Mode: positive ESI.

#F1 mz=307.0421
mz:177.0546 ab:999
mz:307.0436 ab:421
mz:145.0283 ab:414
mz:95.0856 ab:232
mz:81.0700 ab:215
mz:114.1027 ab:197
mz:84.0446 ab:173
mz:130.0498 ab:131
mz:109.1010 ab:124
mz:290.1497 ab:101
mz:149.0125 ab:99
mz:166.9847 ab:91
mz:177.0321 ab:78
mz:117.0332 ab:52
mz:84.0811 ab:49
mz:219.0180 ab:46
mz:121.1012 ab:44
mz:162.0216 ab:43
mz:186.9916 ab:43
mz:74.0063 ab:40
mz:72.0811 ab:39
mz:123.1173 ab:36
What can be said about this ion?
Ion formula probably C9H16KO9+. Another ion of the same compound would help confirm this. Observed at 2.0 min.

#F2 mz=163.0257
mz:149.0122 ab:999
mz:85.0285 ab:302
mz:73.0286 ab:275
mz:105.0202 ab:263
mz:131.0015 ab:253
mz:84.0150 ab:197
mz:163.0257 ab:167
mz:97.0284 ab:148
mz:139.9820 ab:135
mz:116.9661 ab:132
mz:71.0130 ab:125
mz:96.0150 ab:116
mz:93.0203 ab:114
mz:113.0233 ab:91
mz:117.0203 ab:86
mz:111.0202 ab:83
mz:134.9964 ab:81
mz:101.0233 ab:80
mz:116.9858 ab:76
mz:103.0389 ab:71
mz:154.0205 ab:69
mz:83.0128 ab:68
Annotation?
Small ions: 113.0233 C5H5O3+, 101.0233 C4H5O3+, 97.0284 C5H5O2+, 85.0285 C4H5O2+, 83.0128 C4H3O2+, 73.0286 C3H5O2+, 71.0130 C3H3O2+. Observed at 2.0 min.

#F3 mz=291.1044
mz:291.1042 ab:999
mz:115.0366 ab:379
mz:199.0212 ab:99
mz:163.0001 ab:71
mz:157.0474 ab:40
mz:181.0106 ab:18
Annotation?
Formula candidates: C10H20NaO8+, score 0.09. Observed at 2.0 min.

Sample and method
Source: Solanum lycopersicum
Acquired on: Q Exactive
Time: 48h
Extract: methanol-water (1:1)
Method: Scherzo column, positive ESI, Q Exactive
Material: Seedling
Dataset: Tomato Endophyte Positive Mode
Repository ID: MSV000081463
